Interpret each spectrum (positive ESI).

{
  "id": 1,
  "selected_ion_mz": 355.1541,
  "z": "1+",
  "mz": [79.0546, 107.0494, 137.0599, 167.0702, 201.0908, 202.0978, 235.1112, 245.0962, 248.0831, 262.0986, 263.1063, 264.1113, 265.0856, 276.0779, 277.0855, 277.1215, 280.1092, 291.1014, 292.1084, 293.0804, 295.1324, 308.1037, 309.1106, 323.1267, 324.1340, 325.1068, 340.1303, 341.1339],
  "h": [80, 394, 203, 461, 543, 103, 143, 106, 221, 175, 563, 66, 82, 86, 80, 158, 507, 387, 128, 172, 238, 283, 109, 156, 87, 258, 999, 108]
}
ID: Small ions: 107.0494 C7H7O+, 79.0546 C6H7+. RT = 235 s

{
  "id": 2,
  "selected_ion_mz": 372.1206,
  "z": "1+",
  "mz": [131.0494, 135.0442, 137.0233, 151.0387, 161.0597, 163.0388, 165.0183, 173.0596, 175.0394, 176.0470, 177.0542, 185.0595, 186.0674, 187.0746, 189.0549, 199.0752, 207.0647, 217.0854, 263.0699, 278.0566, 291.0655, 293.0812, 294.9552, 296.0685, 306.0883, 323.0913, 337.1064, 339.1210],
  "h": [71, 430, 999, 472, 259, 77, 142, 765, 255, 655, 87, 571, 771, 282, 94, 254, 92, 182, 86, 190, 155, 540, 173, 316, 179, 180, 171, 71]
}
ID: Small ions: 137.0233 C7H5O3+. RT = 236 s

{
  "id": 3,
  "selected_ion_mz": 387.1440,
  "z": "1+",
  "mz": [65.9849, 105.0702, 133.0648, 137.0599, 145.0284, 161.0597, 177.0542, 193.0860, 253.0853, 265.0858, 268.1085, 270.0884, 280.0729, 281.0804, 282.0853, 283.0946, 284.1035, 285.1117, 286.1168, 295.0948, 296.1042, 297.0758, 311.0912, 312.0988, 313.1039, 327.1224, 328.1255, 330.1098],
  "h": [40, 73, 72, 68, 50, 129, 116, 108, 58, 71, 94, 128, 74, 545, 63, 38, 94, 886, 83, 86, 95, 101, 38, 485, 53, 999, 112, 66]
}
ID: Small ions: 133.0648 C9H9O+, 105.0702 C8H9+. RT = 237 s

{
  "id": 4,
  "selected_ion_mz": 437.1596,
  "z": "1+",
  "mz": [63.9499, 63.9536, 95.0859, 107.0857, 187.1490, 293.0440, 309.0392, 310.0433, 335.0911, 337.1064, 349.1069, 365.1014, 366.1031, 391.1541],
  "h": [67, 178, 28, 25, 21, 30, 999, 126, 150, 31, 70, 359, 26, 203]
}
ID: No confident match or formula. RT = 237 s

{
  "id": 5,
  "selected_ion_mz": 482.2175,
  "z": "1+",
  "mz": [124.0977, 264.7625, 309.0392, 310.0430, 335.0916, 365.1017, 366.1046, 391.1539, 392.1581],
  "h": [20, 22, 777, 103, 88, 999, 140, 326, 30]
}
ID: Unknown. RT = 237 s

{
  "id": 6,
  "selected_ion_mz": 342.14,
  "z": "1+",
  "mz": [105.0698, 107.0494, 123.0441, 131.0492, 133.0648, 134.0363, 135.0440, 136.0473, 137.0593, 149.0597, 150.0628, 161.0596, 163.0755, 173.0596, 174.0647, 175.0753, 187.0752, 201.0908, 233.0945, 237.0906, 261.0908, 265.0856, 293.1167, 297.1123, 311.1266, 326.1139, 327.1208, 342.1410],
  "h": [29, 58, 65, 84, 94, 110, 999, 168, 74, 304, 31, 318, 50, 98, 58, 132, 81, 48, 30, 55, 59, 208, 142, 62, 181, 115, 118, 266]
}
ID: Small ions: 123.0441 C7H7O2+, 107.0494 C7H7O+. RT = 240 s

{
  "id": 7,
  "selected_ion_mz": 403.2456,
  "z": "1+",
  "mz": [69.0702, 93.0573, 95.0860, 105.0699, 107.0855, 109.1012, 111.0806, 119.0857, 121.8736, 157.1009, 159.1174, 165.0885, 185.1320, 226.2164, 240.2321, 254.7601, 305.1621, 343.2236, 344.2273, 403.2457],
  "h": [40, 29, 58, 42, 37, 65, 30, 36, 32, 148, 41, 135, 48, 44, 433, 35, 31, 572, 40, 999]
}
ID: Small ions: 159.1174 C12H15+, 119.0857 C9H11+, 111.0806 C7H11O+, 109.1012 C8H13+, 107.0855 C8H11+, 105.0699 C8H9+, 95.0860 C7H11+, 69.0702 C5H9+. RT = 247 s

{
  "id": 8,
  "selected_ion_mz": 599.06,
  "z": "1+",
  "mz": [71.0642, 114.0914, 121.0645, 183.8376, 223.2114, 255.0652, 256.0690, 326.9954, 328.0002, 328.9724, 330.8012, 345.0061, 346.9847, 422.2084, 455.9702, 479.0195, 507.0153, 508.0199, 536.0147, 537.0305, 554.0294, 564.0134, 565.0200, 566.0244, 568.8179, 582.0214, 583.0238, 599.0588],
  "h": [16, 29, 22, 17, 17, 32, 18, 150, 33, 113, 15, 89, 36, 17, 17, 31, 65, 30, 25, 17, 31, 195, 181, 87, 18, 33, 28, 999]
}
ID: Small ions: 114.0914 C6H12NO+. RT = 250 s

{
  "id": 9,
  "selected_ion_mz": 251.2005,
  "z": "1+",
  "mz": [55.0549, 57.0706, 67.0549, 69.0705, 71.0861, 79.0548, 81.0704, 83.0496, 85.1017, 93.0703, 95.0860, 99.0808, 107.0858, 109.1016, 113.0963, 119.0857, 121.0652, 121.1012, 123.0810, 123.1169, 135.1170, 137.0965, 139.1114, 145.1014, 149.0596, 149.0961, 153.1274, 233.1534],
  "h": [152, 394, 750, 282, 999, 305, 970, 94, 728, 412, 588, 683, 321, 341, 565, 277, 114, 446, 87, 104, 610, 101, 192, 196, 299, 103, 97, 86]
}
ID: Small ions: 153.1274 C10H17O+, 149.0961 C10H13O+, 137.0965 C9H13O+, 135.1170 C10H15+, 123.1169 C9H15+, 123.0810 C8H11O+, 121.1012 C9H13+, 121.0652 C8H9O+, 119.0857 C9H11+, 113.0963 C7H13O+, 109.1016 C8H13+, 107.0858 C8H11+, 99.0808 C6H11O+, 95.0860 C7H11+, 93.0703 C7H9+, 85.1017 C6H13+, 83.0496 C5H7O+, 81.0704 C6H9+, 79.0548 C6H7+, 71.0861 C5H11+, 69.0705 C5H9+, 55.0549 C4H7+. RT = 251 s

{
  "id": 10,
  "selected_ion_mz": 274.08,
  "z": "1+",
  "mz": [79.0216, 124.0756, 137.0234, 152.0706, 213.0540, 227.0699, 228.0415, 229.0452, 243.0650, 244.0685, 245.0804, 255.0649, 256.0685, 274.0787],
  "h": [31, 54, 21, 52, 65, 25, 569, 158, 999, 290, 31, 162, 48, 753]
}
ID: Ion formula probably C15H13O5+. What was isolated is the M+1 isotope of that ion. RT = 252 s

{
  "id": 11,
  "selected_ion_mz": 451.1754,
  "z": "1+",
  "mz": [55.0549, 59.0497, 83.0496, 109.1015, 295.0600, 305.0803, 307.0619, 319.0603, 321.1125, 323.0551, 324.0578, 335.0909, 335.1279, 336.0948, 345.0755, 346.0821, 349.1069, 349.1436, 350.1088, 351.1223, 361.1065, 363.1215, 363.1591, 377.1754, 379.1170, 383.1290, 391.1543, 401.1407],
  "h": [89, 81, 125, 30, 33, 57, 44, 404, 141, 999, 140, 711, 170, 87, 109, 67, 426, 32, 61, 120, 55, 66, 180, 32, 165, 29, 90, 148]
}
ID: Small ions: 83.0496 C5H7O+, 59.0497 C3H7O+. RT = 259 s

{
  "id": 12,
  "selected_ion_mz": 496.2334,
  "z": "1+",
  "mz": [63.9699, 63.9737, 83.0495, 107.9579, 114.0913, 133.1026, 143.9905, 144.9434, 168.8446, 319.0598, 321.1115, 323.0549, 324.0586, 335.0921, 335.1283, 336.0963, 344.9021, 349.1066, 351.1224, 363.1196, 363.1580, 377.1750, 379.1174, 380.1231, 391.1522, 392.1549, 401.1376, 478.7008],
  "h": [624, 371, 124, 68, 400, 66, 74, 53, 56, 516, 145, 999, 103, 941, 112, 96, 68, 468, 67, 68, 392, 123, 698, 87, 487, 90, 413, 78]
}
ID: Small ions: 114.0913 C6H12NO+, 83.0495 C5H7O+. RT = 260 s

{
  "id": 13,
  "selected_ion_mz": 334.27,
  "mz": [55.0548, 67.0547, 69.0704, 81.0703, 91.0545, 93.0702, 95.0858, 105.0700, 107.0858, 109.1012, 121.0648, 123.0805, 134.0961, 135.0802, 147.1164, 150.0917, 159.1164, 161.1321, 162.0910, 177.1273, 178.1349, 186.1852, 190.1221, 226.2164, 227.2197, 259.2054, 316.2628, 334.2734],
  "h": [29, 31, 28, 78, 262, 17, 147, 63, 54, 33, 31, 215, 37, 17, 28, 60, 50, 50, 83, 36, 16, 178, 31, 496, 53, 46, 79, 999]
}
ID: Small ions: 123.0805 C8H11O+, 121.0648 C8H9O+, 109.1012 C8H13+, 107.0858 C8H11+, 105.0700 C8H9+, 95.0858 C7H11+, 91.0545 C7H7+, 81.0703 C6H9+, 69.0704 C5H9+, 67.0547 C5H7+, 55.0548 C4H7+. Commonly read as 91.0545 (benzyl or tropylium), though other structures fit. RT = 262 s

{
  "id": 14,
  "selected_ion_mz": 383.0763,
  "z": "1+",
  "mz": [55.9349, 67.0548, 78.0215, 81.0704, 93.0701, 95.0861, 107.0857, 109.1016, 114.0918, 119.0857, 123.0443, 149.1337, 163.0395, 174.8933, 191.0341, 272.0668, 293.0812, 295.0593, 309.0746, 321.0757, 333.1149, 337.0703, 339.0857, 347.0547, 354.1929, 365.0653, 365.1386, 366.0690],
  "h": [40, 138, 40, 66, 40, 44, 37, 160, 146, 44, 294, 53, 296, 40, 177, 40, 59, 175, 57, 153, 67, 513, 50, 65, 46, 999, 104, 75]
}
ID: Small ions: 123.0443 C7H7O2+, 114.0918 C6H12NO+, 109.1016 C8H13+, 81.0704 C6H9+, 67.0548 C5H7+. RT = 265 s

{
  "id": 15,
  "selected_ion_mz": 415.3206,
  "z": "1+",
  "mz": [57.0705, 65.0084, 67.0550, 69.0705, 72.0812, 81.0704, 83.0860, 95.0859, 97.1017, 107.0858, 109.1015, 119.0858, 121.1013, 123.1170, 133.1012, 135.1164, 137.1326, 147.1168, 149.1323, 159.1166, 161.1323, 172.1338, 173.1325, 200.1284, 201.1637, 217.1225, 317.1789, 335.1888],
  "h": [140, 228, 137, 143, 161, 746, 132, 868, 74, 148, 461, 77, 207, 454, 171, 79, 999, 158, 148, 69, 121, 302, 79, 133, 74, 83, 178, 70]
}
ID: Small ions: 173.1325 C13H17+, 172.1338 C9H18NO2+, 147.1168 C11H15+, 137.1326 C10H17+, 133.1012 C10H13+, 123.1170 C9H15+, 121.1013 C9H13+, 119.0858 C9H11+, 109.1015 C8H13+, 107.0858 C8H11+, 97.1017 C7H13+, 95.0859 C7H11+, 83.0860 C6H11+, 81.0704 C6H9+, 72.0812 C4H10N+, 69.0705 C5H9+, 57.0705 C4H9+. RT = 268 s

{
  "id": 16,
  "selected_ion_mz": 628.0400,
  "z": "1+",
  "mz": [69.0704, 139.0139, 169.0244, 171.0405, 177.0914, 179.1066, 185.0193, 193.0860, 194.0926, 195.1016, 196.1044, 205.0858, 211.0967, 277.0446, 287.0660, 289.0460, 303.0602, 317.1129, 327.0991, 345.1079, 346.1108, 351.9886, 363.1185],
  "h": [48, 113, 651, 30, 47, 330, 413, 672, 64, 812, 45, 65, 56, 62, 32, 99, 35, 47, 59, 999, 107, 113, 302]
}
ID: Small ions: 169.0244 C6H5N2O4+, 139.0139 C5H3N2O3+. RT = 274 s

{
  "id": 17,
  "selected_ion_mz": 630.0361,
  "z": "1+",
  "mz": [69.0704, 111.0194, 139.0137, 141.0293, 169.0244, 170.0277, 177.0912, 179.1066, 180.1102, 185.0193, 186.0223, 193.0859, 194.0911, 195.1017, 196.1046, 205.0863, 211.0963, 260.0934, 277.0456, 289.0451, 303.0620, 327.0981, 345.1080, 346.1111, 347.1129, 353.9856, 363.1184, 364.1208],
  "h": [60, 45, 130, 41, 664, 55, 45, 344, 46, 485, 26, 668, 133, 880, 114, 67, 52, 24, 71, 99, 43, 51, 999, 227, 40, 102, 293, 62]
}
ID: Small ions: 169.0244 C6H5N2O4+, 139.0137 C5H3N2O3+, 69.0704 C5H9+. RT = 274 s

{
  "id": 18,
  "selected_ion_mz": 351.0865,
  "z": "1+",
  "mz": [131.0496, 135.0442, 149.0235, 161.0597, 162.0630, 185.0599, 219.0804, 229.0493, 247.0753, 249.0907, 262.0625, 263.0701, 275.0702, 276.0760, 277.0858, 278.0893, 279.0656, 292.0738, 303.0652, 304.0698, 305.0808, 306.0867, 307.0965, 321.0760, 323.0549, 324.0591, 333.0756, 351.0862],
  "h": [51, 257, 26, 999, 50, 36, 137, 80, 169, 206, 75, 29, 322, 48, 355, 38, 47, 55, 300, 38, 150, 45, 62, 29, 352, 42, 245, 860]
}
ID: No confident match or formula. RT = 275 s

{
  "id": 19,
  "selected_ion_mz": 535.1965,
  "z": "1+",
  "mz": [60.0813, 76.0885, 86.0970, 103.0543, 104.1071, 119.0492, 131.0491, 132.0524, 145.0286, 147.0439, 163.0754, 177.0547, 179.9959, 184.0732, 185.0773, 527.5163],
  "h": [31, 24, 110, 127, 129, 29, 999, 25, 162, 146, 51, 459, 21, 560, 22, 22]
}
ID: Small ions: 104.1071 C5H14NO+, 103.0543 C8H7+, 86.0970 C5H12N+. RT = 276 s

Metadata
Organism or sample type: Euphorbiaceae
Instrument: Q-Exactive Plus
Preparation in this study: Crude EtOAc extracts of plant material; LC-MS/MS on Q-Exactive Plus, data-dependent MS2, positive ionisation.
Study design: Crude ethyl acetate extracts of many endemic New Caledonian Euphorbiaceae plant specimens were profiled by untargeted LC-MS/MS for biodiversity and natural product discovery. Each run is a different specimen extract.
Material: plant crude extract
Method: Q-Exactive Plus, ddMS2, positive mode
Setting: New Caledonia
Extract: ethyl acetate
Project: New Caledonian Euphorbiaceae part2
